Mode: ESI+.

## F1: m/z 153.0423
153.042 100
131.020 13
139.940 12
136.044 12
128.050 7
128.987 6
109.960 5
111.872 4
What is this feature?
Ion formula probably C5H5N4O2+. A better scan would help confirm this. Retention 0.6 min.

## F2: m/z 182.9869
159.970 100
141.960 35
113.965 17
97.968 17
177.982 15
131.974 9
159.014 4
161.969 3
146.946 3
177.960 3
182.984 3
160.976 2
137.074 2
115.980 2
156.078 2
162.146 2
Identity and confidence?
Likely inorganic or metal-containing ion. (p = 0.80). Retention 1.1 min.

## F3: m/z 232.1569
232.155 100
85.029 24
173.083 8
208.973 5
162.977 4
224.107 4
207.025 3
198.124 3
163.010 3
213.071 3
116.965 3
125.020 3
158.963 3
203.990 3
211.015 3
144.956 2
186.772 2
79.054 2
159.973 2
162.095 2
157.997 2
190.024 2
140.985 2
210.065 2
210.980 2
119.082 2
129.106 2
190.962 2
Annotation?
Ion formula C11H22NO4+; adduct and structure open. A better scan would help confirm this. Retention 1.2 min.

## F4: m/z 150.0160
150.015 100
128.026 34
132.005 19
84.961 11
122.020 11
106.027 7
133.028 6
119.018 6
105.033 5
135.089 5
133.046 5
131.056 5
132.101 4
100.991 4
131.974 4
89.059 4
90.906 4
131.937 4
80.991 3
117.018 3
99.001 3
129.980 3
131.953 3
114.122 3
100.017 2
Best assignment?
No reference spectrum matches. No formula scored well. Losses from the precursor: H2O to 132.005, CO2 to 106.027. Retention 1.1 min.

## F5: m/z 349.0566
137.047 100
136.063 84
138.050 8
97.030 7 C5H5O2+
119.035 5
233.070 2
What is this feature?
Tentatively Inosine-5'-monophosphate, O=c1nc[nH]c2c1ncn2C1OC(COP(=O)(O)O)C(O)C1O (C10H13N4O8P, [M+H]+). (p = 0.67). Retention 0.4 min.
Structure candidates for C10H13N4O8P [M+H]+, most likely first: Inosine-5'-monophosphate, O=c1nc[nH]c2c1ncn2C1OC(COP(=O)(O)O)C(O)C1O (0.67); not listed (0.33)

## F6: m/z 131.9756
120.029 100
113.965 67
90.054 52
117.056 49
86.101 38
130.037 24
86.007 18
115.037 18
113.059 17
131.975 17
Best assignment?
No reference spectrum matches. No formula scored well. Losses from the precursor: H2O to 113.965. Retention 1.4 min.

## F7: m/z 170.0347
170.035 100 C4H9KN3O2+ (precursor)
152.023 13 C4H7KN3O+ loss of H2O
151.047 4
126.111 2
109.073 2
124.089 2
153.024 1
154.011 1
Which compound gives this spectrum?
Ion formula probably C4H9KN3O2+. Another ion of the same compound would help confirm this. (p = 0.53). Retention 0.3 min.

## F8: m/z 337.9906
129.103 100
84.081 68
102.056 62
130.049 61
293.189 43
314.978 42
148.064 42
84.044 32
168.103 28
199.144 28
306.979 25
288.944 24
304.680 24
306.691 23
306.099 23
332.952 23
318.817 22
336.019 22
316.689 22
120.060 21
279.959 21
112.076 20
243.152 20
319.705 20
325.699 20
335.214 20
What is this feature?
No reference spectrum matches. No formula scored well. Small ions: 102.056 C4H8NO2+, 84.081 C5H10N+. Often a marker: 84.081 (lysine or pipecolate immonium); isomers are possible. Retention 1.3 min.

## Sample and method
Sample origin: Mus musculus
Acquired on: Bruker impact HD (Q-TOF)
Preparation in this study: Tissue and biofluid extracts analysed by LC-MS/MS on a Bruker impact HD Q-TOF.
Treatment: saline (vehicle control)
Material: fetal brain
Time: embryonic day 17.5
Study: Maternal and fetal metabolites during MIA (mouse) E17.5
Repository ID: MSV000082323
